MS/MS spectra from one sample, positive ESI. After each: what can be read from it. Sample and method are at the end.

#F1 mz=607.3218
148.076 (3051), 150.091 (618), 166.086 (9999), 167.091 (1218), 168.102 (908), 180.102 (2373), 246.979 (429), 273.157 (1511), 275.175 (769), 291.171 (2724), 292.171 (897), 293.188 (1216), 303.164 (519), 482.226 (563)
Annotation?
Tentative composition C33H43N4O7+. Confidence 0.54. tR 4.8 min.
Peak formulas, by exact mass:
m/z 148.076 C9H10NO+
m/z 150.091 C9H12NO+
m/z 166.086 C9H12NO2+
m/z 168.102 C9H14NO2+
m/z 180.102 C10H14NO2+
m/z 293.188 C21H25O+
m/z 303.164 C12H23N4O5+

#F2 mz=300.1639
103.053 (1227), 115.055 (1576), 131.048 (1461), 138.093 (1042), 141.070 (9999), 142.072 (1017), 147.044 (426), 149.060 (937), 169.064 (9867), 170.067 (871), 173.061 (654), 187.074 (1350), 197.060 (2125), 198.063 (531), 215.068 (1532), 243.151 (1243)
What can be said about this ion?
Tentative composition C18H22NO3+. This scan alone may not settle the call. Confidence 0.73. tR 4.8 min.
Peak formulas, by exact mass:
m/z 103.053 C8H7+
m/z 115.055 C9H7+
m/z 131.048 C9H7O+
m/z 141.070 C11H9+
m/z 147.044 C9H7O2+
m/z 149.060 C9H9O2+
m/z 169.064 C12H9O+
m/z 173.061 C11H9O2+
m/z 187.074 C12H11O2+
m/z 197.060 C13H9O2+
m/z 215.068 C13H11O3+ (loss of C5H11N)

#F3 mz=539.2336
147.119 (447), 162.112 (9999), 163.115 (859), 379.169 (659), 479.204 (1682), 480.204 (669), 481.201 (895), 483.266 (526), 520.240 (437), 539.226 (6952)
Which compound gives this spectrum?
Tentative composition C28H36NaO9+. This scan alone may not settle the call. tR 4.8 min.

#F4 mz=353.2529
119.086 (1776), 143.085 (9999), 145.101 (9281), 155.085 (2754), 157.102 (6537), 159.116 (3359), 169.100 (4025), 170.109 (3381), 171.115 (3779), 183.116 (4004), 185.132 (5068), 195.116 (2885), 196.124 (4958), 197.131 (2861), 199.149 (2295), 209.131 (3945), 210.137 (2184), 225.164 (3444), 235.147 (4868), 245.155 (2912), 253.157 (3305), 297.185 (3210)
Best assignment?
Tentative composition C24H33O2+. This scan alone may not settle the call. Confidence 0.78. tR 4.9 min.
Peak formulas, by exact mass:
m/z 119.086 C9H11+
m/z 143.085 C11H11+
m/z 145.101 C11H13+
m/z 155.085 C12H11+
m/z 157.102 C12H13+
m/z 159.116 C12H15+
m/z 169.100 C13H13+
m/z 171.115 C13H15+
m/z 183.116 C14H15+
m/z 185.132 C14H17+
m/z 195.116 C15H15+
m/z 197.131 C15H17+
m/z 199.149 C15H19+
m/z 209.131 C16H17+
m/z 225.164 C17H21+
m/z 235.147 C18H19+
m/z 245.155 C16H21O2+
m/z 253.157 C18H21O+
m/z 297.185 C20H25O2+ (loss of C4H8)

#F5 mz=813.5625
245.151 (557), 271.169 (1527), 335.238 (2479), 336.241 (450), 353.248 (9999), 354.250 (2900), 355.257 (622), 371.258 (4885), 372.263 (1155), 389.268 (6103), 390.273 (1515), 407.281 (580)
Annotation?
Tentative composition C48H77O10+. This ion alone may not settle the call. Confidence 0.55. tR 4.9 min.
Peak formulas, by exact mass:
m/z 245.151 C16H21O2+
m/z 271.169 C18H23O2+
m/z 355.257 C24H35O2+
m/z 371.258 C24H35O3+
m/z 389.268 C24H37O4+
m/z 407.281 C24H39O5+

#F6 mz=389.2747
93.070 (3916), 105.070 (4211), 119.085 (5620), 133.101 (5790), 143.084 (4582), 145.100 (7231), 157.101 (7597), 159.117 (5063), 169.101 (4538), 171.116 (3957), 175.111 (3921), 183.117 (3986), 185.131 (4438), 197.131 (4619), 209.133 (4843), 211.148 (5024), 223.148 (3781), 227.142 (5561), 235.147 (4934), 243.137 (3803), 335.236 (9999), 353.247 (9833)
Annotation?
[M+H-H2O]+ of C24H38O5, probably 7-Ketodeoxycholic acid, CC(CCC(=O)O)C1CCC2C3C(=O)CC4CC(O)CCC4(C)C3CC(O)C12C. Likely class: Steroids and steroid derivatives. Confidence 0.73. tR 4.9 min.
Peak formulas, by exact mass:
m/z 93.070 C7H9+
m/z 105.070 C8H9+
m/z 119.085 C9H11+
m/z 133.101 C10H13+
m/z 143.084 C11H11+
m/z 145.100 C11H13+
m/z 157.101 C12H13+
m/z 159.117 C12H15+
m/z 169.101 C13H13+
m/z 171.116 C13H15+
m/z 175.111 C12H15O+
m/z 183.117 C14H15+
m/z 185.131 C14H17+
m/z 197.131 C15H17+
m/z 209.133 C16H17+
m/z 211.148 C16H19+
m/z 227.142 C16H19O+
m/z 243.137 C16H19O2+
m/z 335.236 C24H31O+ (loss of 3 H2O)
m/z 353.247 C24H33O2+ (loss of 2 H2O)
Chance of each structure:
7-Ketodeoxycholic acid, CC(CCC(=O)O)C1CCC2C3C(=O)CC4CC(O)CCC4(C)C3CC(O)C12C as [M+H-H2O]+ 73%
9(11),(5beta)-Cholenic acid-3alpha-ol-12-one, CC(CCC(=O)O)C1CCC2C3CCC4CC(O)CCC4(C)C3=CC(=O)C12C as [M+H]+ 4%
none of these 23%

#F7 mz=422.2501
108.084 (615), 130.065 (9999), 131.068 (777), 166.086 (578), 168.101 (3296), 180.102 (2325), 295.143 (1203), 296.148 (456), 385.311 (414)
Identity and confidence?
Likely formula C25H31N3O3 ([M+H]+, ion C25H32N3O3+). Confidence 0.86. tR 5.1 min.
Peak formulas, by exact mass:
m/z 130.065 C9H8N+
m/z 166.086 C9H12NO2+
m/z 168.101 C9H14NO2+
m/z 180.102 C10H14NO2+
m/z 295.143 C18H19N2O2+

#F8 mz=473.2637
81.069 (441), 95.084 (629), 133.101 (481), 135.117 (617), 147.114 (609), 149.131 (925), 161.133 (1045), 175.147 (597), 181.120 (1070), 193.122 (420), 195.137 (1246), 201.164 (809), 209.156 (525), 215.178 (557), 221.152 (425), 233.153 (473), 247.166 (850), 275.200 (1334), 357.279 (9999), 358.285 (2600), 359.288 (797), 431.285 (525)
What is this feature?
Likely Ursodeoxycholic acid 3-sulfate, CC(CCC(=O)O)C1CCC2C3C(O)CC4CC(OS(=O)(=O)O)CCC4(C)C3CCC12C or a close isomer (C24H40O7S, [M+H]+). Likely class: Steroids and steroid derivatives. Confidence 0.72. tR 5.1 min.
Peak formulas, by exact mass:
m/z 81.069 C6H9+
m/z 95.084 C7H11+
m/z 133.101 C10H13+
m/z 135.117 C10H15+
m/z 147.114 C11H15+
m/z 149.131 C11H17+
m/z 161.133 C12H17+
m/z 175.147 C13H19+
m/z 181.120 C11H17O2+
m/z 193.122 C12H17O2+
m/z 195.137 C12H19O2+
m/z 215.178 C16H23+
m/z 221.152 C14H21O2+
m/z 247.166 C16H23O2+
m/z 357.279 C21H41O2S+

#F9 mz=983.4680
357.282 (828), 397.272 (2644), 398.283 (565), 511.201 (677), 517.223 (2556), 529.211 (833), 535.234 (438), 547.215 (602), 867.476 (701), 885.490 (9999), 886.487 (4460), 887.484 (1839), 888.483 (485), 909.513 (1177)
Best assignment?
Tentative composition C48H80KO14S2+. This ion alone may not settle the call. Confidence 0.88. tR 5.2 min.
Peak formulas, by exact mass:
m/z 357.282 C21H41O2S+

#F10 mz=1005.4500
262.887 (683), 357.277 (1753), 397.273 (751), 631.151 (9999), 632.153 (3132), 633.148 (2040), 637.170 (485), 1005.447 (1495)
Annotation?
Tentative composition C48H79KNaO14S2+. This ion alone may not settle the call. Confidence 0.57. tR 5.2 min.
Peak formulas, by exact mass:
m/z 262.887 C4KO9S+
m/z 1005.447 C48H79KNaO14S2+ (precursor)

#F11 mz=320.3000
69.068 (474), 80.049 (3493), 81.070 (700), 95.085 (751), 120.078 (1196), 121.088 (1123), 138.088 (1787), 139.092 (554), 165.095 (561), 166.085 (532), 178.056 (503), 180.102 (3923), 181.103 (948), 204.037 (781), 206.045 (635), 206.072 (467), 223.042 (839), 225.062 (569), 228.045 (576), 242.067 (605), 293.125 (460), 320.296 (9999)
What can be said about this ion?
Tentative composition C21H38NO+. This scan alone may not settle the call. tR 5.4 min.

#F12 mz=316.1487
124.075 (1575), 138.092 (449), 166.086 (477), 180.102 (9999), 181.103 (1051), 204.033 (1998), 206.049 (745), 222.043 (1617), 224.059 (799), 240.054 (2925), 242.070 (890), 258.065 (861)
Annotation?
Probably not a sample metabolite as such: calcium adduct ion, CaC13H26NO5+. Confidence 0.51. tR 5.4 min.

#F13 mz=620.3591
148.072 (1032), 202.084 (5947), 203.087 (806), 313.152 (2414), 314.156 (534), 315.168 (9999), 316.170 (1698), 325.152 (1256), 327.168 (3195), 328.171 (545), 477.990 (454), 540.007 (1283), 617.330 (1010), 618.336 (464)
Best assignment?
[M+Na]+ of C33H48N4O6; best candidate, uncertain: Stercobilinogen, CCC1C(=O)NC(Cc2[nH]c(Cc3[nH]c(CC4NC(=O)C(C)C4CC)c(C)c3CCC(=O)O)c(CCC(=O)O)c2C)C1C. The selected precursor is its M+1 isotope peak. Confidence 0.52. tR 5.4 min.

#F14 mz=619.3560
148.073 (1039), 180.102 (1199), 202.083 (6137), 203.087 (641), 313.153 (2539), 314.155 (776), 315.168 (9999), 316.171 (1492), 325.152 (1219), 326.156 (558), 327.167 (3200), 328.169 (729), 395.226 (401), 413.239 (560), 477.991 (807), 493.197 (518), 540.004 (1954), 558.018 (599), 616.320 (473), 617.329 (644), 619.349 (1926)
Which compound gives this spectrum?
[M+Na]+ of C33H48N4O6; best candidate, uncertain: Stercobilinogen, CCC1C(=O)NC(Cc2[nH]c(Cc3[nH]c(CC4NC(=O)C(C)C4CC)c(C)c3CCC(=O)O)c(CCC(=O)O)c2C)C1C. Likely class: Tetrapyrroles and derivatives. Confidence 0.66. tR 5.4 min.
Peak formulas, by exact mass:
m/z 180.102 C10H14NO2+
m/z 493.197 C24H30N4NaO6+
m/z 619.349 C33H48N4NaO6+ (precursor)
Chance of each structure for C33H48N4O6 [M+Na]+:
Stercobilinogen, CCC1C(=O)NC(Cc2[nH]c(Cc3[nH]c(CC4NC(=O)C(C)C4CC)c(C)c3CCC(=O)O)c(CCC(=O)O)c2C)C1C 66%
none of these 34%

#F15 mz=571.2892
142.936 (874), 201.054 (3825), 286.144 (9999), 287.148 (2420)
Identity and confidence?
Tentative composition C34H39N2O6+. This scan alone may not settle the call. Confidence 0.74. tR 5.5 min.
Peak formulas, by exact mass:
m/z 201.054 C12H9O3+
m/z 286.144 C17H20NO3+
Chance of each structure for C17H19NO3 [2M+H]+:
Piperine, O=C(C=CC=Cc1ccc2c(c1)OCO2)N1CCCCC1 30%
none of these 70%

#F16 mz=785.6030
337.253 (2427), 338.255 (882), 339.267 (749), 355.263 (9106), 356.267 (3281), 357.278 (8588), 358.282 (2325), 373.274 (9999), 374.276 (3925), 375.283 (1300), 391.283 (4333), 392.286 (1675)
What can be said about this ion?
Tentative composition C48H81O8+. Confidence 0.58. tR 5.6 min.
Peak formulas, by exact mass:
m/z 339.267 C24H35O+
m/z 355.263 C24H35O2+
m/z 357.278 C24H37O2+
m/z 373.274 C24H37O3+
m/z 375.283 C24H39O3+
m/z 391.283 C24H39O4+

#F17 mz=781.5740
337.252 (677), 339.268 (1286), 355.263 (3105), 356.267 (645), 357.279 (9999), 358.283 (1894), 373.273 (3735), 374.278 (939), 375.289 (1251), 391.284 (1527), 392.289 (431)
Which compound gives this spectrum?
Tentative composition C48H77O8+. This scan alone may not settle the call. Confidence 0.82. tR 5.6 min.
Peak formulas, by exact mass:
m/z 337.252 C24H33O+
m/z 339.268 C24H35O+
m/z 355.263 C24H35O2+
m/z 357.279 C24H37O2+
m/z 373.273 C24H37O3+
m/z 375.289 C24H39O3+
m/z 391.284 C24H39O4+
Chance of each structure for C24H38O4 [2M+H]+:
3a,7k-chenodeoxy-cholic-acid, CC(CCC(=O)O)C1CCC2C3C(=O)CC4CC(O)CCC4(C)C3CCC12C 25%
3beta-Hydroxy-11-oxo-5beta-cholan-24-oic Acid, CC(CCC(=O)O)C1CCC2C3CCC4CC(O)CCC4(C)C3C(=O)CC12C 11%
CC(CCC(=O)O)C1CCC2C3CC(=O)C4CC(O)CCC4(C)C3CCC12C 8%
12alpha-hydroxy-3-oxo-5beta-cholan-24-oate, CC(CCC(=O)O)C1CCC2C3CCC4CC(=O)CCC4(C)C3CC(O)C12C 3%
none of these 53%

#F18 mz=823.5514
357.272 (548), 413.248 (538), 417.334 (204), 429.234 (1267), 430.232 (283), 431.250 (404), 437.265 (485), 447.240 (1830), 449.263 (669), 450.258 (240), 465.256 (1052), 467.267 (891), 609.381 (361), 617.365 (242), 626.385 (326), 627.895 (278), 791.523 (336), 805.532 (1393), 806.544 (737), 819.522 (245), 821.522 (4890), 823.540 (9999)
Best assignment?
The ion is C48H80KO8+. This ion alone may not settle the call. Confidence 0.95. tR 5.6 min.
Peak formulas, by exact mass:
m/z 417.334 C27H45O3+
m/z 429.234 C24H38KO4+
m/z 431.250 C24H40KO4+
m/z 465.256 C24H42KO6+
m/z 609.381 C36H58KO5+
m/z 791.523 C47H76KO7+ (loss of CH4O)
m/z 805.532 C48H78KO7+ (loss of H2O)
m/z 823.540 C48H80KO8+ (precursor)

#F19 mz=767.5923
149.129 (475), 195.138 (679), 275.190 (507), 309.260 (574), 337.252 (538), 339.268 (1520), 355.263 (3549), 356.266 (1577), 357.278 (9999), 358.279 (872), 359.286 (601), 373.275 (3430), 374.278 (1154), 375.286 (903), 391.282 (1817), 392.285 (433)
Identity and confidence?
Tentatively CC(CCC(=O)OC1CCC2(C)C(C1)CC(O)C1C2CCC2(C)C(C(C)CCC(=O)O)CCC12)C1CCC2C3C(O)CC4CC(O)CCC4(C)C3CCC12C or a related isomer (C48H78O7, [M+H]+). Likely class: Steroids and steroid derivatives. Confidence 0.52. tR 5.6 min.
Peak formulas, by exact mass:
m/z 195.138 C12H19O2+
m/z 337.252 C24H33O+
m/z 339.268 C24H35O+
m/z 355.263 C24H35O2+
m/z 357.278 C24H37O2+
m/z 373.275 C24H37O3+
m/z 375.286 C24H39O3+
m/z 391.282 C24H39O4+
Chance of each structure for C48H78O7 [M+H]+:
CC(CCC(=O)OC1CCC2(C)C(CCC3C2CC(O)C2(C)C(C(C)CCC(=O)O)CCC32)C1)C1CCC2C3CCC4CC(O)CCC4(C)C3CC(O)C12C 10%
CC(CCC(=O)OC1CCC2(C)C(C1)CC(O)C1C2CCC2(C)C(C(C)CCC(=O)O)CCC12)C1CCC2C3C(O)CC4CC(O)CCC4(C)C3CCC12C 10%
CC(CCC(=O)O)C1CCC2C3C(O)CC4CC(OC(=O)CCC(C)C5CCC6C7CCC8CC(O)CCC8(C)C7CC(O)C56C)CCC4(C)C3CCC12C 4%
CC(CCC(=O)OC1CCC2(C)C(CCC3C2CC(O)C2(C)C(C(C)CCC(=O)O)CCC32)C1)C1CCC2C3C(O)CC4CC(O)CCC4(C)C3CCC12C 3%
none of these 73%

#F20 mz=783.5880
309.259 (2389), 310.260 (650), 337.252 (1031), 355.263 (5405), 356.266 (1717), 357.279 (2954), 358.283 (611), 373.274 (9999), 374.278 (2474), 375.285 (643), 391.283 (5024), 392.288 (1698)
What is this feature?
Tentative composition C48H79O8+. This scan alone may not settle the call. Confidence 0.61. tR 5.7 min.
Peak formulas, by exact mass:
m/z 309.259 C23H33+
m/z 337.252 C24H33O+
m/z 355.263 C24H35O2+
m/z 357.279 C24H37O2+
m/z 373.274 C24H37O3+
m/z 375.285 C24H39O3+
m/z 391.283 C24H39O4+
Chance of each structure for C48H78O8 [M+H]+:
CC(CCC(=O)O)C1CCC2C3C(O)CC4CC(OC(=O)CCC(C)C5CCC6C7C(O)CC8CC(O)CCC8(C)C7CC(O)C56C)CCC4(C)C3CCC12C 20%
CC(CCC(=O)OC1CCC2(C)C(C1)CC(O)C1C2CC(O)C2(C)C(C(C)CCC(=O)O)CCC12)C1CCC2C3CCC4CC(O)CCC4(C)C3CC(O)C12C 5%
CC(CCC(=O)OC1CCC2(C)C(C1)CC(O)C1C2CC(O)C2(C)C(C(C)CCC(=O)O)CCC12)C1CCC2C3C(O)CC4CC(O)CCC4(C)C3CCC12C 4%
none of these 71%

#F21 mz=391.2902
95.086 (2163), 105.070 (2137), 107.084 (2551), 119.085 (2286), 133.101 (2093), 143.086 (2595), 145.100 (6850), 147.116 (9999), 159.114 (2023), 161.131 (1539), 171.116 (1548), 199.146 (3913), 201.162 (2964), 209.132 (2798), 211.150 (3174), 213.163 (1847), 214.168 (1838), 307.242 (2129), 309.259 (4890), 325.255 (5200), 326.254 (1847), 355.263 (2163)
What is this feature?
Likely 12-Ketolithocholic acid, CC(CCC(=O)O)C1CCC2C3CCC4CC(O)CCC4(C)C3CC(=O)C12C or a close isomer (C24H38O4, [M+H]+). Likely class: Steroids and steroid derivatives. Confidence 0.86. tR 5.7 min.
Peak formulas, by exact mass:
m/z 95.086 C7H11+
m/z 105.070 C8H9+
m/z 107.084 C8H11+
m/z 119.085 C9H11+
m/z 133.101 C10H13+
m/z 143.086 C11H11+
m/z 145.100 C11H13+
m/z 147.116 C11H15+
m/z 159.114 C12H15+
m/z 161.131 C12H17+
m/z 171.116 C13H15+
m/z 199.146 C15H19+
m/z 201.162 C15H21+
m/z 209.132 C16H17+
m/z 213.163 C16H21+
m/z 307.242 C23H31+ (loss of CH8O4)
m/z 309.259 C23H33+ (loss of CH6O4)
m/z 355.263 C24H35O2+ (loss of 2 H2O)
Chance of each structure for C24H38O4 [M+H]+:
12-Ketolithocholic acid, CC(CCC(=O)O)C1CCC2C3CCC4CC(O)CCC4(C)C3CC(=O)C12C 49%
7beta-Hydroxy-12-oxo-5beta-cholan-24-oic Acid, CC(CCC(=O)O)C1CCC2C3C(O)CC4CCCCC4(C)C3CC(=O)C12C 4%
none of these 47%

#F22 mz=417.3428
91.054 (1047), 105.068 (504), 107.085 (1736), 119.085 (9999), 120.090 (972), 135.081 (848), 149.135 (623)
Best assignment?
Tentative composition C27H45O3+. This scan alone may not settle the call. Confidence 0.87. tR 5.8 min.
Peak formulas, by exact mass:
m/z 91.054 C7H7+
m/z 105.068 C8H9+
m/z 107.085 C8H11+
m/z 119.085 C9H11+
m/z 135.081 C9H11O+
Chance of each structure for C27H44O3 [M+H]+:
Secalciferol, C=C1CCC(O)CC1=CC=C1CCCC2(C)C1CCC2C(C)CCC(O)C(C)(C)O 29%
Tigogenin, CC1CCC2(OC1)OC1CC3C4CCC5CC(O)CCC5(C)C4CCC3(C)C1C2C 12%
CC1=C(CCC(C)CO)OC2CC3C4CCC5CC(O)CCC5(C)C4CCC3(C)C12 12%
CC1COC(C2OC3CC4C5CCC6CC(O)CCC6(C)C5CCC4(C)C3C2C)C1 4%
none of these 43%

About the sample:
Source: Homo sapiens
Acquired on: maXis
Preparation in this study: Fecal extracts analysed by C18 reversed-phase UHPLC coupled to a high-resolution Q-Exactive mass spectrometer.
Clinical group: healthy
Material: feces
Data set: IBD Severity Part 2 Human Samples
Keywords: Human, IBD, Fecal, Serum
